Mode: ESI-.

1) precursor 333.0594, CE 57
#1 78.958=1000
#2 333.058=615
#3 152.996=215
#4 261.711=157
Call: Mass differences fit C6H12O6 to 152.996. Ion formula probably C9H18O11P-. A better scan would help confirm this. Estimated probability 0.70. Retention time: 183 s.
Candidates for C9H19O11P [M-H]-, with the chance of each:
- O=P(O)(O)OC1C(O)C(CO)OC(OCC(O)CO)C1O (0.09)
- 1-galactosyl-glycerol 3-phosphate, O=P(O)(O)OCC(O)COC1OC(CO)C(O)C(O)C1O (0.03)
- O=P(O)(OCC(O)CO)OC1OC(CO)C(O)C(O)C1O (0.03)
- O=P(O)(O)OCC(CO)OC1OC(CO)C(O)C(O)C1O (0.03)
- something else (0.82)

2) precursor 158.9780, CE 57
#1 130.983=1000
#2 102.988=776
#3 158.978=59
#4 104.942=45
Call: Probably not a sample metabolite as such: magnesium adduct ion, MgC3H3O6-. A better scan would help confirm this. Estimated probability 0.84. Retention time: 185 s.

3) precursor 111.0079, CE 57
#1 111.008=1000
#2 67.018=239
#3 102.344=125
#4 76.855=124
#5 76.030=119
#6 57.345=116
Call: Mass differences fit CO2 to 67.018. Ion formula probably C5H3O3-. Retention time: 180 s.

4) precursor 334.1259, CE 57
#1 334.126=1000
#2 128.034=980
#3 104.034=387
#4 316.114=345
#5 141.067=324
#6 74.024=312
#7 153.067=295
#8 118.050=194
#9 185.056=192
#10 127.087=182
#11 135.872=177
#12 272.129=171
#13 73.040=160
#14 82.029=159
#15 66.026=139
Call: Mass differences fit H2O to 316.114. Fragments: 316.114 C12H18N3O7-, 153.067 C7H9N2O2-, 141.067 C6H9N2O2-, 128.034 C5H6NO3-, 104.034 C3H6NO3-, 74.024 C2H4NO2-. [M-H]- of C12H21N3O8; a weak lead is Thr-Glu-Ser, CC(O)C(N)C(=O)NC(CCC(=O)O)C(=O)NC(CO)C(=O)O or something close to it. Class: Polypeptides. Estimated probability 0.56. Retention time: 178 s.
Candidates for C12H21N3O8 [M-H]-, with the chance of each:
- Thr-Glu-Ser, CC(O)C(N)C(=O)NC(CCC(=O)O)C(=O)NC(CO)C(=O)O (0.56)
- something else (0.44)

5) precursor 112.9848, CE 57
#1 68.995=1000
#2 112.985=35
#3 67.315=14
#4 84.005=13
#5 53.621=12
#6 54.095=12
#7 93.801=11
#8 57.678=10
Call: Mass differences fit CO2 to 68.995. Likely Trifluoroacetic acid, O=C(O)C(F)(F)F (C2HF3O2, [M-H]-). Class: Carboxylic acids and derivatives. A better scan would help confirm this. Estimated probability 0.77. Retention time: 182 s.
Candidates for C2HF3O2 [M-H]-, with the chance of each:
- Trifluoroacetic acid, O=C(O)C(F)(F)F (0.77)
- something else (0.23)

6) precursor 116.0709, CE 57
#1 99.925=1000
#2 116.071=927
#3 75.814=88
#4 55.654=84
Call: Ion formula probably C5H10NO2-. A better scan would help confirm this. Retention time: 180 s.

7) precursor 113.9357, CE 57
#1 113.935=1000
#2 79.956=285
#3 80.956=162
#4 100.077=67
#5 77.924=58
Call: Likely inorganic or metal-containing ion. Estimated probability 0.65. Retention time: 184 s.

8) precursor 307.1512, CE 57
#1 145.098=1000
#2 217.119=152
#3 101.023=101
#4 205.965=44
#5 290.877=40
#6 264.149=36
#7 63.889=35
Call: Mass differences fit C6H10O5 to 145.098. Likely fructosyl-lysine, NC(CCCCNCC(=O)C(O)C(O)C(O)CO)C(=O)O (C12H24N2O7, [M-H]-). Class: Carboxylic acids and derivatives. Estimated probability 0.85. Retention time: 182 s.
Candidates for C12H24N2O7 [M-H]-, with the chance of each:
- fructosyl-lysine, NC(CCCCNCC(=O)C(O)C(O)C(O)CO)C(=O)O (0.85)
- something else (0.15)

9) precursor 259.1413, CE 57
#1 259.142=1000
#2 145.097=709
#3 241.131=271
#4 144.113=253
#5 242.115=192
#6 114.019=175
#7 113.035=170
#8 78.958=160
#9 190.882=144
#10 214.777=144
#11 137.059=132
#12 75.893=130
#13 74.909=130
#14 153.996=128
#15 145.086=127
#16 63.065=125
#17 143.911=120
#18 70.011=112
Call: Mass differences fit NH3 to 242.115, H2O to 241.131. Ranked ion formulas (unconfirmed): C10H19N4O4- (54% of fragment height). The first would be C10H20N4O4 as [M-H]-. Under C10H19N4O4-: fragment formulas: 242.115 C10H16N3O4-, 241.131 C10H17N4O3-, 145.097 C6H13N2O2-, 144.113 C6H14N3O-, 114.019 C4H4NO3-, 113.035 C4H5N2O2-. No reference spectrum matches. Retention time: 182 s.

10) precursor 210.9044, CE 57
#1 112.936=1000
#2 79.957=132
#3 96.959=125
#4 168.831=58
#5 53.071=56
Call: Likely inorganic or metal-containing ion. Estimated probability 0.80. Retention time: 185 s.

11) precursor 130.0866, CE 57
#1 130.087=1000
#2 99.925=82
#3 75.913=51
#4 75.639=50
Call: Ion formula probably C6H12NO2-. A better scan would help confirm this. Retention time: 184 s.

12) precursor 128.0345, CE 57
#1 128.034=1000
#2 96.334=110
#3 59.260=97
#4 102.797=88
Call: Ion formula probably C5H6NO3-. A better scan would help confirm this. Retention time: 181 s.

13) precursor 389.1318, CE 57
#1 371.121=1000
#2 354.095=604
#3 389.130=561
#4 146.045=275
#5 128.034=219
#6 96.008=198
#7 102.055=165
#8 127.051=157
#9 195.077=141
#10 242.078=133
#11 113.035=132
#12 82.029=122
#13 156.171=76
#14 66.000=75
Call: Mass differences fit H2O to 371.121, H2O + NH3 to 354.095. Fragments: 371.121 C14H19N4O8-, 354.095 C14H16N3O8-. [M-H]- of C14H22N4O9; a weak lead is Asp-Gln-Glu, NC(=O)CCC(NC(=O)C(N)CC(=O)O)C(=O)NC(CCC(=O)O)C(=O)O or something close to it. Class: Polypeptides. Estimated probability 0.58. Retention time: 179 s.
Candidates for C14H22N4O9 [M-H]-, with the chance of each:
- Asp-Gln-Glu, NC(=O)CCC(NC(=O)C(N)CC(=O)O)C(=O)NC(CCC(=O)O)C(=O)O (0.58)
- Asn-Glu-Glu, NC(=O)CC(N)C(=O)NC(CCC(=O)O)C(=O)NC(CCC(=O)O)C(=O)O (0.04)
- something else (0.38)

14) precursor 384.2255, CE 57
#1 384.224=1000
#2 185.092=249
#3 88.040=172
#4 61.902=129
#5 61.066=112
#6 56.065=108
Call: Ion C17H30N5O5-, likely [M-H]- of C17H31N5O5; structure open. Class: Polypeptides. A better scan would help confirm this. Estimated probability 0.89. Retention time: 178 s.
Candidates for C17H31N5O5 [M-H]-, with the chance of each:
- CC(NC(=O)C1CCCN1C(=O)C(C)NC(=O)C(N)CCCCN)C(=O)O (in silico) (0.09)
- CC(N)C(=O)NC(CCCCN)C(=O)N1CCCC1C(=O)NC(C)C(=O)O (in silico) (0.03)
- something else (0.88)

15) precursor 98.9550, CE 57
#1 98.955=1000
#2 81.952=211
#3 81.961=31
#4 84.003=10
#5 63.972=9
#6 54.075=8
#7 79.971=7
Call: Likely inorganic or metal-containing ion. A better scan would help confirm this. Estimated probability 0.78. Retention time: 185 s.

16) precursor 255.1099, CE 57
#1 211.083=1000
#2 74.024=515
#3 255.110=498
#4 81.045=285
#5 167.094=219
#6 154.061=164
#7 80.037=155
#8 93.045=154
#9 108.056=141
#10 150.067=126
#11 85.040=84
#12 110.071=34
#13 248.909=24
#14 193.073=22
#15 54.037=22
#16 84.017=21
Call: Fragments: 154.061 C6H8N3O2-, 93.045 C5H5N2-, 81.045 C4H5N2-, 74.024 C2H4NO2-. The ion is C10H15N4O4-. Class: Carboxylic acids and derivatives. Estimated probability 1.00. Retention time: 178 s.

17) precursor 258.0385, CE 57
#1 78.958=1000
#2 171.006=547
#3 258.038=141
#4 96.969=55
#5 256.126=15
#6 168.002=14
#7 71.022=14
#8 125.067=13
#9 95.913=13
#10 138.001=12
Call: Assigned ions: 171.006 C3H8O6P-, 78.958 O3P-. [M-H]- of C6H14NO8P; best candidate, uncertain: glycero-3-phosphoserine, NC(COP(=O)(O)OCC(O)CO)C(=O)O. Class: Glycerophospholipids. Estimated probability 0.64. Retention time: 179 s.
Candidates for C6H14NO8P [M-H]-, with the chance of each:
- glycero-3-phosphoserine, NC(COP(=O)(O)OCC(O)CO)C(=O)O (0.64)
- NC(COP(=O)(O)OC(CO)CO)C(=O)O (0.05)
- something else (0.31)

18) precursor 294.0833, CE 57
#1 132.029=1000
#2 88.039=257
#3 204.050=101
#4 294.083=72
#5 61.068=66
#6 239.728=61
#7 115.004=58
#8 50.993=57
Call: Mass differences fit C6H10O5 to 132.029. Main product ions: 132.029 C4H6NO4-, 88.039 C3H6NO2-. [M-H]- of C10H17NO9; best candidate, uncertain: O=C(O)CC(NCC(=O)C(O)C(O)C(O)CO)C(=O)O. Class: Carboxylic acids and derivatives. Estimated probability 0.52. Retention time: 180 s.
Candidates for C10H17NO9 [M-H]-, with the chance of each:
- O=C(O)CC(NCC(=O)C(O)C(O)C(O)CO)C(=O)O (0.52)
- O=C(O)CC(NCC1(O)OC(CO)C(O)C1O)C(=O)O (0.04)
- something else (0.44)

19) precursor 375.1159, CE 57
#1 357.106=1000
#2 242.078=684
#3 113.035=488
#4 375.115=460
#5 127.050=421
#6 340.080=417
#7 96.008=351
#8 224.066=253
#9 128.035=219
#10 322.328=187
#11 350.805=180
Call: Fragment formulas: 127.050 C5H7N2O2-, 113.035 C4H5N2O2-, 96.008 C4H2NO2-. The ion is C13H19N4O9-. Class: Polypeptides. Estimated probability 0.98. Retention time: 181 s.

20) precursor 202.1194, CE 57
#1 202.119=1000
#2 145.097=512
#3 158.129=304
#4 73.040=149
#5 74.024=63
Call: Mass differences fit CO2 to 158.129. Main product ions: 158.129 C7H16N3O-, 145.097 C6H13N2O2-, 74.024 C2H4NO2-, 73.040 C2H5N2O-. Likely GK dipeptide, NCCCCC(NC(=O)CN)C(=O)O or a close isomer (C8H17N3O3, [M-H]-). Class: Carboxylic acids and derivatives. Estimated probability 0.72. Retention time: 181 s.
Candidates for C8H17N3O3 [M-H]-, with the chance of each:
- GK dipeptide, NCCCCC(NC(=O)CN)C(=O)O (0.72)
- N(6)-glycyl-lysine, NCC(=O)NCCCCC(N)C(=O)O (0.03)
- something else (0.25)

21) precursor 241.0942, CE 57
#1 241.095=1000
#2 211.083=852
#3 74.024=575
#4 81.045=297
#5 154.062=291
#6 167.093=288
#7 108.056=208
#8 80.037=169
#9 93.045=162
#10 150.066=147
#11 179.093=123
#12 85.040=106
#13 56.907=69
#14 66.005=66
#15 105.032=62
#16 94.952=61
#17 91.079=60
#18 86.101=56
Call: Mass differences fit CH2O to 211.083, C2H2O3 to 167.093. Peaks explained: 211.083 C8H11N4O3-, 167.093 C7H11N4O-, 81.045 C4H5N2-, 74.024 C2H4NO2-. [M-H]- of C9H14N4O4; a weak lead is Histidylserine, NC(Cc1c[nH]cn1)C(=O)NC(CO)C(=O)O or something close to it. Class: Carboxylic acids and derivatives. Estimated probability 0.51. Retention time: 180 s.
Candidates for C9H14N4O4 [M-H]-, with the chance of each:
- Histidylserine, NC(Cc1c[nH]cn1)C(=O)NC(CO)C(=O)O (0.51)
- something else (0.49)

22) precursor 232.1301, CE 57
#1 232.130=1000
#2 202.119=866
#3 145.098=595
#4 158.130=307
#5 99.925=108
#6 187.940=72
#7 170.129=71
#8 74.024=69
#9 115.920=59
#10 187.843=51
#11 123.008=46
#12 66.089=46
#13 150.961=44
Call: Mass differences fit CH2O to 202.119, C2H2O3 to 158.130. Peaks explained: 202.119 C8H16N3O3-, 158.130 C7H16N3O-, 145.098 C6H13N2O2-. [M-H]- of C9H19N3O4; a weak lead is Seryl-lysine, NCCCCC(NC(=O)C(N)CO)C(=O)O or something close to it. Class: Carboxylic acids and derivatives. Estimated probability 0.69. Retention time: 182 s.
Candidates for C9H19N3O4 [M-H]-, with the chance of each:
- Seryl-lysine, NCCCCC(NC(=O)C(N)CO)C(=O)O (0.69)
- something else (0.31)

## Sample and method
Acquired on: Thermo Q Exactive HF hybrid Orbitrap
Preparation in this study: Drugs (64 mM DMSO stocks) added to BHI at 20 µM; supernatant 20 µL extracted; HILIC (BEH Amide), Q Exactive HF, ESI+ and ESI-, full MS-ddMS2, 60-900 m/z; MS-DIAL.
Sample: treatment: Betaxololhydrochloride; run type: medium control; medium: Brain Heart Infusion; dose: 20 µM; material: bacterial growth medium
Study: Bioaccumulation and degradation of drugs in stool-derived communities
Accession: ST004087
